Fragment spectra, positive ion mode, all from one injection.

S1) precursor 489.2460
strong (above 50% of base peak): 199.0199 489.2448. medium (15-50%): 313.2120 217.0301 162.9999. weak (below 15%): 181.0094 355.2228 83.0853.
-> Likely Androsterone glucuronide, CC12CCC3C(CCC4CC(OC5OC(C(=O)O)C(O)C(O)C5O)CCC43C)C1CCC2=O or a close isomer (C25H38O8, [M+Na]+). Likely class: Steroids and steroid derivatives. Estimated probability 0.88.
Possible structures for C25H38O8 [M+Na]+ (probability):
  Androsterone glucuronide, CC12CCC3C(CCC4CC(OC5OC(C(=O)O)C(O)C(O)C5O)CCC43C)C1CCC2=O: 0.88
  5alpha-dihydrotestosterone 17-O-(beta-glucuronate), CC12CCC(=O)CC1CCC1C2CCC2(C)C(OC3OC(C(=O)O)C(O)C(O)C3O)CCC12: 0.05
  none of these: 0.07

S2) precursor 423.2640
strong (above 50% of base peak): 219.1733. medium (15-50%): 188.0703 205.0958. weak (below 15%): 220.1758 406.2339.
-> Likely CC(C)(C)c1cc(CNC(Cc2c[nH]c3ccccc23)C(=O)O)cc(C(C)(C)C)c1O (C26H34N2O3, [M+H]+). Likely class: Carboxylic acids and derivatives. Estimated probability 0.74.
Possible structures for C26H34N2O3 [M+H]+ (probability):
  CC(C)(C)c1cc(CNC(Cc2c[nH]c3ccccc23)C(=O)O)cc(C(C)(C)C)c1O: 0.74
  none of these: 0.26

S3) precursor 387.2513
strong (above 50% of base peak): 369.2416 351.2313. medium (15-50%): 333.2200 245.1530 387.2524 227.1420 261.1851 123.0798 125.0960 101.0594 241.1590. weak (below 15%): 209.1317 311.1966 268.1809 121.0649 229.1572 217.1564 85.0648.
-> The ion is C24H35O4+. Likely class: Steroids and steroid derivatives. This scan alone may not settle the call. Estimated probability 0.97.
Possible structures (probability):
  12alpha-hydroxy-3-oxochola-4,6-dien-24-oate, CC(CCC(=O)O)C1CCC2C3C=CC4=CC(=O)CCC4(C)C3CC(O)C12C as [M+H]+: 0.19
  7alpha,12alpha-dihydroxy-3-oxochol-4-en-24-oate, CC(CCC(=O)O)C1CCC2C3C(O)CC4=CC(=O)CCC4(C)C3CC(O)C12C as [M+H-H2O]+: 0.03
  none of these: 0.78

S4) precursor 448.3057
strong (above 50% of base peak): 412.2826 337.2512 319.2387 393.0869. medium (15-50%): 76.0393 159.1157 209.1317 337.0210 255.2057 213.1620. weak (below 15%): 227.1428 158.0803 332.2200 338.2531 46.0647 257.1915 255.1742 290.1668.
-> Tentatively glycocholic acid, CC(CCC(=O)NCC(=O)O)C1CCC2C3C(O)CC4CC(O)CCC4(C)C3CC(O)C12C or a related isomer (C26H43NO6, [M+H-H2O]+). Likely class: Steroids and steroid derivatives. Estimated probability 0.67.

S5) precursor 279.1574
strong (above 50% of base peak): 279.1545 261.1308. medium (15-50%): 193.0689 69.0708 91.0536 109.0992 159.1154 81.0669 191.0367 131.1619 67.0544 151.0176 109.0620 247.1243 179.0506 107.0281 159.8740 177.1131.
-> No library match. No formula scored well. Fragments with one fitting formula: 91.0536 C7H7+, 67.0544 C5H7+.

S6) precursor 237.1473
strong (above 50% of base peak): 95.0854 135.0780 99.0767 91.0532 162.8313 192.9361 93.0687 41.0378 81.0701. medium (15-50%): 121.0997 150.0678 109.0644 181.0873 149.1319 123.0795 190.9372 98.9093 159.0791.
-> Best ion formula, uncertain: C14H21O3+. This spectrum alone may not be enough to confirm it.

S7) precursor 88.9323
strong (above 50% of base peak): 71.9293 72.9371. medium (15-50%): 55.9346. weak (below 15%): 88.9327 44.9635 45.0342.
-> Reads as inorganic or metal-containing ion. Estimated probability 0.80.

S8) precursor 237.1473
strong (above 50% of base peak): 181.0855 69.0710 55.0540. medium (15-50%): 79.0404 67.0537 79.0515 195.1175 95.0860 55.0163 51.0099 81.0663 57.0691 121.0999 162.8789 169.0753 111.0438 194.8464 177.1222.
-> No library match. No formula scored well. Fragments with one fitting formula: 111.0438 C6H7O2+, 95.0860 C7H11+, 67.0537 C5H7+, 57.0691 C4H9+, 55.0540 C4H7+.

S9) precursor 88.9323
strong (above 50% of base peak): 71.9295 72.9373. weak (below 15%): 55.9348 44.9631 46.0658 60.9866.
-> Reads as inorganic or metal-containing ion. Estimated probability 0.80.

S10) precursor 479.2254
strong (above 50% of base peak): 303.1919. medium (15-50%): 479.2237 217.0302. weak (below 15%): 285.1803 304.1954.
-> Ion C23H36NaO9+, likely [M+Na]+ of C23H36O9; structure open. Another ion of the same compound would help confirm this. Estimated probability 0.88.

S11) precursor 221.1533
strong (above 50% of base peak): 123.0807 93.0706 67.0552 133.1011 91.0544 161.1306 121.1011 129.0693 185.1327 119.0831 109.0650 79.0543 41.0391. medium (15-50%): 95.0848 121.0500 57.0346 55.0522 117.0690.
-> The ion is C14H21O2+.

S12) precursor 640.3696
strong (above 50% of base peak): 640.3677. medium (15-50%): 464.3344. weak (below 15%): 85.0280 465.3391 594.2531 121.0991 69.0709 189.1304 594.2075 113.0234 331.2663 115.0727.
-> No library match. No formula scored well. Precursor loses C6H8O6 to 464.3344. Fragments with one fitting formula: 85.0280 C4H5O2+.

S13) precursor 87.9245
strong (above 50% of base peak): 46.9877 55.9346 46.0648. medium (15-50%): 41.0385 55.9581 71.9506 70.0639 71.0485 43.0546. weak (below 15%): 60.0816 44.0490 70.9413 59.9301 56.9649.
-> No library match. No formula scored well.

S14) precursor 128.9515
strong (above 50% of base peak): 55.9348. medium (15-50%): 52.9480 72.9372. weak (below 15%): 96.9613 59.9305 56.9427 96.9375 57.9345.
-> Reads as inorganic or metal-containing ion. Estimated probability 0.80.

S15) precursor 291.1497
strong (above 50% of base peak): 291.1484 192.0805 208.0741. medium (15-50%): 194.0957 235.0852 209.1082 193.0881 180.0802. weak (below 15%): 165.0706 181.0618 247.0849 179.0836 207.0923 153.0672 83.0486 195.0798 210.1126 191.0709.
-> Best ion formula, uncertain: C19H19N2O+. Estimated probability 0.59.

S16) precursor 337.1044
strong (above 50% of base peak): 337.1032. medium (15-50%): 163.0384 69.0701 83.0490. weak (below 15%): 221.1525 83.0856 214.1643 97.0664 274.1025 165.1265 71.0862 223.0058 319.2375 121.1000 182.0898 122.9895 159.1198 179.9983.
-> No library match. No formula scored well. Fragments with one fitting formula: 83.0856 C6H11+, 83.0490 C5H7O+, 71.0862 C5H11+, 69.0701 C5H9+.

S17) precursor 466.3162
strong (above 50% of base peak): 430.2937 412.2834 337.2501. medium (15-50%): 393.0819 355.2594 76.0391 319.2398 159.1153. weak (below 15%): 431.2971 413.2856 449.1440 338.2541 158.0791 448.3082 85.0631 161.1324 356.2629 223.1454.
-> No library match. No formula scored well. Precursor loses 2 H2O to 430.2937, 3 H2O to 412.2834. Fragments with one fitting formula: 161.1324 C12H17+, 76.0391 C2H6NO2+.

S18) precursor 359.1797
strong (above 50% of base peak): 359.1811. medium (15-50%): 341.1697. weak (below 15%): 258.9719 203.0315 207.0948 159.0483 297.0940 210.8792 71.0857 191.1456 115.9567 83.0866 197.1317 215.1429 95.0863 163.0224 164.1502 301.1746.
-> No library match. Formula candidates: C16H27N2O7+ 0.53. Top candidate: [M+H]+ of C16H26N2O7. Fragments with one fitting formula: 71.0857 C5H11+.

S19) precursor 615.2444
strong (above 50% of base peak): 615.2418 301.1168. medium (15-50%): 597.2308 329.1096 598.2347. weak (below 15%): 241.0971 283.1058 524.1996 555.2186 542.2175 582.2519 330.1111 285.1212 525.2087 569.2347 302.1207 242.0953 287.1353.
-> Ion C33H35N4O8+, likely [M+H]+ of C33H34N4O8; structure open. Estimated probability 0.87.

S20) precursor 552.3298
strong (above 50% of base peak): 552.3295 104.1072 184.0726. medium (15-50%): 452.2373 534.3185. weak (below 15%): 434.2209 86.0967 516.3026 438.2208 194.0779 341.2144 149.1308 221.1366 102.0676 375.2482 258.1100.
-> Tentatively the lipid LPC 18:2;O2 (C26H50NO9P, [M+H]+). Estimated probability 0.71.

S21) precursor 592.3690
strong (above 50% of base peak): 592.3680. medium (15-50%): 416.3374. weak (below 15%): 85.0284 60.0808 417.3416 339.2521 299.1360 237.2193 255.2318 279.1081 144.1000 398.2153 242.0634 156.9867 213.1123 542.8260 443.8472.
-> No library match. No formula scored well. Precursor loses C6H8O6 to 416.3374. Fragments with one fitting formula: 85.0284 C4H5O2+, 60.0808 C3H10N+.

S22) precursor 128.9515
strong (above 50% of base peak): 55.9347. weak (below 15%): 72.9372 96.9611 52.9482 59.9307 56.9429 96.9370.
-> Reads as inorganic or metal-containing ion. Estimated probability 0.80.

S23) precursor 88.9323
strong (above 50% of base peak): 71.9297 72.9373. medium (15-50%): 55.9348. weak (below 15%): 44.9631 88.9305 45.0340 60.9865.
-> Reads as inorganic or metal-containing ion. Estimated probability 0.80.

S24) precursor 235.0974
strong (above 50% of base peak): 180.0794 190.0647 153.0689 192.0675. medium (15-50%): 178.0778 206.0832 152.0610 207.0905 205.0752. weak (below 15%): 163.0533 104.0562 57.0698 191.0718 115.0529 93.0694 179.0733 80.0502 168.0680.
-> Ion C14H11N4+, likely [M+H]+ of C14H10N4; structure open. Estimated probability 0.87.

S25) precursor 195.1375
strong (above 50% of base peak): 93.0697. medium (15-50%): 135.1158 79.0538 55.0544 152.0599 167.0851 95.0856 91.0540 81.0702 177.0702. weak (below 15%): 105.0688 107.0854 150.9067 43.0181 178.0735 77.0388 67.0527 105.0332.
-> Ion C12H19O2+, likely [M+H]+ of C12H18O2; structure open. Likely class: Lactones. Estimated probability 0.77.

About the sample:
Organism: Homo sapiens
Acquired on: 6545 Q-TOF LC/MS
Dataset: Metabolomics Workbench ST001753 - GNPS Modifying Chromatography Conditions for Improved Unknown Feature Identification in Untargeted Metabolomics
Tags: GNPS
